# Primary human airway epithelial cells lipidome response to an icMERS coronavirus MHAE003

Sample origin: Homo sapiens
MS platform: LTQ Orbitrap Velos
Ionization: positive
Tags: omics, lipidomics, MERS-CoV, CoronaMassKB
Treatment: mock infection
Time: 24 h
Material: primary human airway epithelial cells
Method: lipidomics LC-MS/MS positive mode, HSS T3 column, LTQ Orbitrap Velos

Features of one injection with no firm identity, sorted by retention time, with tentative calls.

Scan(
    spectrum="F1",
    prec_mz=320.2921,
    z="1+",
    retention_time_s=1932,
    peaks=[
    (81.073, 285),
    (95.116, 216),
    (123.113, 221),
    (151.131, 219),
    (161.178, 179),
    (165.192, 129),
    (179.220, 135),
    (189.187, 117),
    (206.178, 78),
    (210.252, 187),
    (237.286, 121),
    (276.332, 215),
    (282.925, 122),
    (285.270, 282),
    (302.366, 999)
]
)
Tentative composition C21H38NO+. A better scan would help confirm this.

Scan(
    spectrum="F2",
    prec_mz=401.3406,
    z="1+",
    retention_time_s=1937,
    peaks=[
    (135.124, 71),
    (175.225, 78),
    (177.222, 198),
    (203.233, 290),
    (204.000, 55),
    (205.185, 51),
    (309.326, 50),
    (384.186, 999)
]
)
Composition C27H45O2+; not identified further. A better scan would help confirm this. Some main peaks are unassigned, so the spectrum may be mixed.

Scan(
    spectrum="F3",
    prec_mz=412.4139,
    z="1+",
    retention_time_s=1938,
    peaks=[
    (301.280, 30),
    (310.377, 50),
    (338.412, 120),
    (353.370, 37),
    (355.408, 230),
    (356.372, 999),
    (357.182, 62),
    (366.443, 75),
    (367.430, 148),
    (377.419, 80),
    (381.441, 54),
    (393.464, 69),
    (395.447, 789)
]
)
Tentative composition C26H54NO2+. A better scan would help confirm this. Some main peaks are unassigned, so the spectrum may be mixed.

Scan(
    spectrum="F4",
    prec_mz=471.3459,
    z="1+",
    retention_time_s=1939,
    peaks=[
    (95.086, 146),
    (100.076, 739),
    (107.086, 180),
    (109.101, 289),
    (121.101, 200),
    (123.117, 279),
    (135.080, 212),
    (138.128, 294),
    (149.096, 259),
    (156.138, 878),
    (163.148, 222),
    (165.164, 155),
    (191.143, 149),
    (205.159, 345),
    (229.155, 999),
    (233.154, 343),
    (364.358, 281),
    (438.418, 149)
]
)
Ion C30H47O4+, likely [M+H]+ of C30H46O4; structure open.

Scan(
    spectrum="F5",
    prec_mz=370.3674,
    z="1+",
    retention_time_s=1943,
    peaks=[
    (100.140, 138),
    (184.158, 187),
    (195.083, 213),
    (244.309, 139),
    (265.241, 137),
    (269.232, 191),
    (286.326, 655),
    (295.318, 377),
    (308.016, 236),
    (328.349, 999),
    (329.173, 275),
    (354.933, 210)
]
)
Tentative composition C23H48NO2+. Some main peaks are unassigned, so the spectrum may be mixed.

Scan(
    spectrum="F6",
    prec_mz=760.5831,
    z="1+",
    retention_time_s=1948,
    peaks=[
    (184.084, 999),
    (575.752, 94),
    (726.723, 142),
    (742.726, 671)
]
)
Composition C42H83NO8P+; not identified further. A better scan would help confirm this.

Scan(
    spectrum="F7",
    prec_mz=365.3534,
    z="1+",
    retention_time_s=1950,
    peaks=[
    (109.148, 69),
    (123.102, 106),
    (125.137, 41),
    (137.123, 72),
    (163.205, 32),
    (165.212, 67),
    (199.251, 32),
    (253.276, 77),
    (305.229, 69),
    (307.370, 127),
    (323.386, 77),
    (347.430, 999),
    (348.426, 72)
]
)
Tentative composition C23H45N2O+. Another ion of the same compound would help confirm this. Some main peaks are unassigned, so the spectrum may be mixed.

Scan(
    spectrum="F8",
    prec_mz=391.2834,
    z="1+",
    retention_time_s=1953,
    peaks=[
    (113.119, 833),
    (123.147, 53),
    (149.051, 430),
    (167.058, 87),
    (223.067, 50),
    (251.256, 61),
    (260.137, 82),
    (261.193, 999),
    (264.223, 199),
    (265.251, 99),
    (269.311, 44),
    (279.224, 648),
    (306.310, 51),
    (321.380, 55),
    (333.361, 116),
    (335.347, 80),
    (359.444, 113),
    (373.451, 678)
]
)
Composition C24H39O4+; not identified further. A better scan would help confirm this. Some main peaks are unassigned, so the spectrum may be mixed.
